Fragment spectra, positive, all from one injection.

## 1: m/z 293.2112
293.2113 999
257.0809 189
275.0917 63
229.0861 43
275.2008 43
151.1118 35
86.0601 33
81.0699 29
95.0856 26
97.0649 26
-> Ion formula C18H29O3+; adduct and structure open. Retention 6.3 min.

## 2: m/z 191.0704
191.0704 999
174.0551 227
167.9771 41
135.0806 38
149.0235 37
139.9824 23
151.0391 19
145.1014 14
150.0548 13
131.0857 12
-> Reads as calcium adduct ion (CaC5H15N2O3+). Confidence 0.74. Retention 6.3 min.

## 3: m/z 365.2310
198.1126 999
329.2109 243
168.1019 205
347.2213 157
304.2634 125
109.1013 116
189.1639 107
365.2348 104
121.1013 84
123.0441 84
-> Ion C21H33O5+, likely [M+H]+ of C21H32O5; structure open. Much of the strong signal is not assigned to this ion. Retention 6.3 min.

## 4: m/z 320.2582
320.2584 999 C20H34NO2+ precursor
303.1598 165
163.1117 154 C11H15O+
285.1485 153
60.0447 115 C2H6NO+
181.1224 113 C11H17O2+
95.0855 94 C7H11+
267.1379 92
121.1012 92 C9H13+
81.0699 89 C6H9+
-> Ion formula C20H34NO2+; adduct and structure open. This scan alone may not settle the call. Confidence 0.93. Retention 6.3 min.

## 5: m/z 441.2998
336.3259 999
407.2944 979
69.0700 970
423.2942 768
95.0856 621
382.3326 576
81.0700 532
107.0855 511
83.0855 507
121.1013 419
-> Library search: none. No formula scored well. By mass alone: 121.1013 C9H13+, 107.0855 C8H11+, 95.0856 C7H11+, 83.0855 C6H11+, 81.0700 C6H9+, 69.0700 C5H9+. Retention 6.3 min.

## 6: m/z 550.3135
550.3144 999 C31H45NNaO6+ precursor
532.3037 420 C31H43NNaO5+
472.2821 332 C29H39NNaO3+
490.2928 305 C29H41NNaO4+
178.0839 121 C8H13NNaO2+
533.3069 85
473.2852 63
454.2720 60
491.2962 58
284.1259 49 C15H19NNaO3+
-> Ion formula probably C31H45NNaO6+. Confidence 0.86. Retention 6.4 min.

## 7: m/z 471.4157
215.1755 999 C11H23N2O2+
471.4183 949 C27H55N2O4+ precursor
60.0447 682 C2H6NO+
198.1490 275 C11H20NO2+
300.2896 177 C18H38NO2+
177.0885 168
282.2791 161 C18H36NO+
453.4061 147 C27H53N2O3+
207.0990 110
216.1598 92 C11H22NO3+
-> Ion formula probably C27H55N2O4+. Confidence 0.76. Retention 6.4 min.

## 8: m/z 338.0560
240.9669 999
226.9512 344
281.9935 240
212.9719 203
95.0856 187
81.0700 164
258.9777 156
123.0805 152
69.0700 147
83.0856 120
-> Likely inorganic or metal-containing ion. Confidence 0.80. Retention 6.4 min.

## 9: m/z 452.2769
452.2771 999 C26H39NNaO4+ precursor
236.0894 151 C10H15NNaO4+
434.2667 114 C26H37NNaO3+
257.1876 48 C16H26NaO+
435.2663 22
203.1070 19 C13H15O2+
380.2195 16 C22H31NNaO3+
95.0854 14 C7H11+
109.1010 14 C8H13+
69.0701 13 C5H9+
-> [M+Na]+ of C26H39NO4; a weak lead is Antibiotic PF 1052, CCC(C)C1C(=O)C(=C(O)C2C3C(C)CC(C)CC3C=CC2C2(C)OC2C)C(=O)N1C or something close to it. Class: Pyrrolidines. Confidence 0.52. Retention 6.4 min.
Candidates for C26H39NO4 [M+Na]+, with the chance of each: 0.52 Antibiotic PF 1052, CCC(C)C1C(=O)C(=C(O)C2C3C(C)CC(C)CC3C=CC2C2(C)OC2C)C(=O)N1C | 0.04 C=C(C(C)O)C1C=CC2CC(C)CC(C)C2C1C(O)=C1C(=O)C(C(C)CC)N(C)C1=O | 0.04 Trichobotrysin A, CCC(C)C1C(=O)C(=C(O)C2C3C(C)CCCC3C=C(C)C2C2(C)OC2C)C(=O)N1C | 0.40 none of these

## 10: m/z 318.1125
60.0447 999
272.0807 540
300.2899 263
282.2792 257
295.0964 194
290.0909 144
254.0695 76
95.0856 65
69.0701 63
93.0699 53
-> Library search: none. No formula scored well. By mass alone: 95.0856 C7H11+, 93.0699 C7H9+, 69.0701 C5H9+, 60.0447 C2H6NO+. Retention 6.4 min.

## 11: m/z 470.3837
470.3840 999 C27H52NO5+ precursor
60.0447 900 C2H6NO+
216.1595 706 C11H22NO3+
298.2741 338 C18H36NO2+
280.2635 266 C18H34NO+
198.1491 139 C11H20NO2+
81.0700 108 C6H9+
95.0855 103 C7H11+
69.0700 80 C5H9+
109.1013 67 C8H13+
-> Tentatively the lipid Cer 27:2;O4 (C27H51NO5, [M+H]+). Confidence 0.59. Retention 6.4 min.

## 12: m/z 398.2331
188.0555 999
152.0343 378 C7H6NO3+
296.2950 370
170.0449 321 C7H8NO4+
229.1952 304 C17H25+
173.1326 290 C13H17+
102.0551 254 C4H8NO2+
119.0856 227 C9H11+
84.0444 209 C4H6NO+
398.2275 196
-> Ion C24H32NO4+, likely [M+H]+ of C24H31NO4; structure open. Class: Pyrrolines. Confidence 0.91. Retention 6.4 min.
Candidates for C24H31NO4 [M+H]+, with the chance of each: 0.15 Altercrasin E, CC=CC1C=C2C=CC3CC(C)CCC3C2(C)C(=O)C12C(=O)NC(C(C)O)C2=O | 0.10 CC=CC=CC1C=CC2CC(C)C=CC2C1(C)C(O)=C1C(=O)NC(C(C)O)C1=O (in silico) | 0.75 none of these

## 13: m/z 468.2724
450.2616 999 C26H37NNaO4+
468.2714 244 C26H39NNaO5+ precursor
451.2650 190
313.2734 107
218.0789 73 C10H13NNaO3+
155.0128 44
234.0737 37
95.0876 34
314.2781 32
69.0716 29
-> Ion C26H39NNaO5+, likely [M+Na]+ of C26H39NO5; structure open. Confidence 0.85. Retention 6.4 min.

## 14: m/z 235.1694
235.1693 999 C15H23O2+ precursor
179.1067 205 C11H15O2+ (piece *c1cc(C=O)cc(C(C)(C)C)c1O)
57.0702 138 C4H9+ (piece *C(C)(C)C)
217.0859 37
189.0910 12
180.1101 11
191.0702 11
175.0755 10
123.0441 9 C7H7O2+
161.0963 7
-> Likely 3,5-Ditert-butyl-4-hydroxybenzaldehyde, CC(C)(C)c1cc(C=O)cc(C(C)(C)C)c1O (C15H22O2, [M+H]+). Confidence 0.87. Retention 6.5 min.
Candidates for C15H22O2 [M+H]+, with the chance of each: 0.87 3,5-Ditert-butyl-4-hydroxybenzaldehyde, CC(C)(C)c1cc(C=O)cc(C(C)(C)C)c1O | 0.06 3,5-Di-tert-butylsalicylaldehyde, CC(C)(C)c1cc(C=O)c(O)c(C(C)(C)C)c1 | 0.07 none of these

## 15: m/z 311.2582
293.2127 999
95.0856 702 C7H11+
81.0700 690 C6H9+
294.2792 507
67.0544 507 C5H7+
121.1012 466 C9H13+
69.0700 417 C5H9+
270.2793 415
86.0601 400
109.1013 398 C8H13+
-> Ion formula C19H35O3+; adduct and structure open. Confidence 1.00. Retention 6.5 min.

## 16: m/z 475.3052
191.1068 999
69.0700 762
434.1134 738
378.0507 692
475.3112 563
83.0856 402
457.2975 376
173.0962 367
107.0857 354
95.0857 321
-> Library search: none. No formula scored well. By mass alone: 107.0857 C8H11+, 95.0857 C7H11+, 83.0856 C6H11+, 69.0700 C5H9+. Retention 6.5 min.

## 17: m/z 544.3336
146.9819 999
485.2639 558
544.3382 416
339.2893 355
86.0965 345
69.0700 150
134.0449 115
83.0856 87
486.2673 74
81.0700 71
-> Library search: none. No formula scored well. By mass alone: 86.0965 C5H12N+, 83.0856 C6H11+, 81.0700 C6H9+, 69.0700 C5H9+. Retention 6.5 min.

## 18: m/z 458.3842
60.0447 999 C2H6NO+
458.3842 976 C26H52NO5+ precursor
202.1439 635 C10H20NO3+
300.2897 503 C18H38NO2+
282.2792 373 C18H36NO+
184.1334 113 C10H18NO2+
301.2930 63
191.1068 63 C12H15O2+
95.0856 62 C7H11+
270.2792 61 C17H36NO+
-> Tentatively the lipid Cer 26:0;O5 (C26H53NO6, [M+H-H2O]+). Confidence 0.56. Retention 6.5 min.

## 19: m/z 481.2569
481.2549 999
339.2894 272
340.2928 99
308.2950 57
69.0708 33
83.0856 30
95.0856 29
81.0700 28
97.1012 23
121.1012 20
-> Ion formula C27H38NaO6+; adduct and structure open. This ion alone may not settle the call. Retention 6.5 min.

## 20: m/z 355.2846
81.0700 999 C6H9+
95.0856 957 C7H11+
263.2371 936 C18H31O+
245.2266 782 C18H29+
109.1013 708 C8H13+
337.2737 606 C21H37O3+
123.1169 538 C9H15+
67.0544 524 C5H7+
200.1283 510
182.1177 500
-> Ion C21H39O4+, likely [M+H]+ of C21H38O4; structure open. Confidence 0.94. Retention 6.5 min.

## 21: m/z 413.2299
413.2297 999 C23H34NaO5+ precursor
273.1826 496 C16H26NaO2+
163.0365 109 C7H8NaO3+
214.1074 57
274.1858 55
182.1177 36
394.2740 14
-> [M+Na]+ of C23H34O5; a weak lead is Tricycloalternarene D, CC(=O)COC(C)CCCC(C)C1=CCC2(C)OC3=C(CC12)C(=O)C(O)CC3 or something close to it. Confidence 0.51. Retention 6.6 min.
Candidates for C23H34O5 [M+Na]+, with the chance of each: 0.42 Tricycloalternarene D, CC(=O)COC(C)CCCC(C)C1=CCC2(C)OC3=C(CC12)C(=O)C(O)CC3 | 0.10 CC(=O)OCC(C)CCCC(C)C1=CCC2(C)OC3=C(CC12)C(=O)C(O)CC3 | 0.48 none of these

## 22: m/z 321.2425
321.2422 999 C20H33O3+ precursor
179.1431 411 C12H19O+
265.1798 170 C16H25O3+
123.0804 144 C8H11O+
303.2318 49 C20H31O2+
95.0855 40 C7H11+
121.1012 36 C9H13+
180.1463 34
81.0699 28 C6H9+
69.0700 25 C5H9+
-> Tentatively the lipid FA 20:4;O (C20H32O3, [M+H]+). Confidence 0.53. Retention 6.6 min.

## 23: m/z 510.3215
432.2896 999 C29H38NO2+
350.2113 594 C23H28NO2+
450.3011 533 C29H40NO3+
296.1645 388 C19H22NO2+
168.1020 382 C9H14NO2+
156.1020 350 C8H14NO2+
339.2892 339 C21H39O3+
201.1639 301 C15H21+
284.1646 296 C18H22NO2+
368.2218 274 C23H30NO3+
-> Ion formula probably C31H44NO5+. Confidence 0.77. Retention 6.6 min.

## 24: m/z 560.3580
134.0449 999 C4H8NO4+
391.2995 771 C28H39O+
69.0700 398 C5H9+
88.0394 300 C3H6NO2+
363.2680 232 C26H35O+
427.3204 214 C28H43O3+
116.0343 197 C4H6NO3+
74.0237 144 C2H4NO2+
83.0855 122 C6H11+
409.3101 121 C28H41O2+
-> Ion C32H50NO7+, likely [M+H]+ of C32H49NO7; structure open. Confidence 0.81. Retention 6.6 min.

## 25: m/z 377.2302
377.2299 999 C20H34NaO5+ precursor
279.1567 116 C14H24NaO4+
69.0700 58 C5H9+
207.0992 30 C10H16NaO3+
313.1776 30
177.0884 25 C9H14NaO2+
83.0856 22 C6H11+
157.1015 22 C12H13+
317.2100 21 C18H30NaO3+
81.0700 20 C6H9+
-> Ion C20H34NaO5+, likely [M+Na]+ of C20H34O5; structure open. Confidence 0.86. Retention 6.6 min.
Candidates for C20H34O5 [M+Na]+, with the chance of each: 0.07 CCC1OC(=O)C(C)=CC(C)C(O)C(C)CCC(=O)C(C)C(O)C1C | 0.06 CCC1OC(=O)C(C)C(O)C(C)C(O)C(C)CCC(=O)C(C)=CC1C | 0.87 none of these

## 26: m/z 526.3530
69.0700 999 C5H9+
349.2889 705 C26H37+
393.3152 559 C28H41O+
375.3047 447 C28H39+
134.0448 271 C4H8NO4+
83.0855 261 C6H11+
482.3262 222 C30H44NO4+
223.1483 219 C17H19+
57.0702 180 C4H9+
225.1635 158 C17H21+
-> Ion formula C32H48NO5+; adduct and structure open. This scan alone may not settle the call. Confidence 0.96. Retention 6.6 min.

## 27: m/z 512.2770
227.0835 999 C12H16ClO2+
135.0805 245 C9H11O+
339.2893 159 C21H39O3+
359.1408 73
173.0962 71 C12H13O+
228.0868 62
340.2927 58
378.3233 48
433.2930 35
69.0700 35
-> Ion C27H43ClNO6+, likely [M+NH4]+ of C27H39ClO6; structure open. Class: Benzene and substituted derivatives. Confidence 0.81. Retention 6.6 min.
Candidates for C27H39ClO6 [M+NH4]+, with the chance of each: 0.19 CCCCOCCOCC(O)COc1ccc(C(C)(C)c2ccc(OCC(O)CCl)cc2)cc1 (in silico) | 0.81 none of these

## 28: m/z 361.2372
361.2374 999 C22H33O4+ precursor
60.0447 978
342.3003 904
282.2792 859
109.1013 762 C8H13+
189.1639 608 C14H21+
264.2689 563
329.2108 518 C21H29O3+
95.0856 434 C7H11+
343.2268 419 C22H31O3+
-> Ion C22H33O4+, likely [M+H]+ of C22H32O4; structure open. Confidence 0.81. Retention 6.6 min.
Candidates for C22H32O4 [M+H]+, with the chance of each: 0.18 Guignardone Y, COC1CC(O)C2=C(CC3C(C(C)=CCC=C(C)C)CCC3(C)O2)C1=O | 0.82 none of these

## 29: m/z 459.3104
60.0447 999
69.0700 985 C5H9+
441.3022 740
202.1440 658
423.2909 560 C28H39O3+
191.1068 543 C12H15O2+
300.2896 481
83.0856 403 C6H11+
459.3112 380 C28H43O5+ precursor
282.2794 374
-> Ion C28H43O5+, likely [M+H]+ of C28H42O5; structure open. Confidence 0.80. Retention 6.6 min.
Candidates for C28H42O5 [M+H]+, with the chance of each: 0.11 CC(C)C(C)C=CC(C)C1CCC2(O)C3=CC(=O)C45CC(O)CCC4(C)C3(CCC12C)OO5 (in silico) | 0.89 none of these

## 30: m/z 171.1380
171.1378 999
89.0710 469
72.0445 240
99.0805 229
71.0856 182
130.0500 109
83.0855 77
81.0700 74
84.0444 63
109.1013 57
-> Ion C10H19O2+, likely [M+H]+ of C10H18O2; structure open. Retention 6.7 min.

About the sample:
Sample origin: Alternaria
MS platform: Q Exactive
Preparation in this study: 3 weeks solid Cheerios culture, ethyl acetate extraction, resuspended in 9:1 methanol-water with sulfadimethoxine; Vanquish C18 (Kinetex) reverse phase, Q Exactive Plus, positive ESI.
Time: 3 weeks
Material: fungal culture extract
Extract: ethyl acetate
Method: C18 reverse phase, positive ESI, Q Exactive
Project: Chemical and Genetic Fungal Diversity
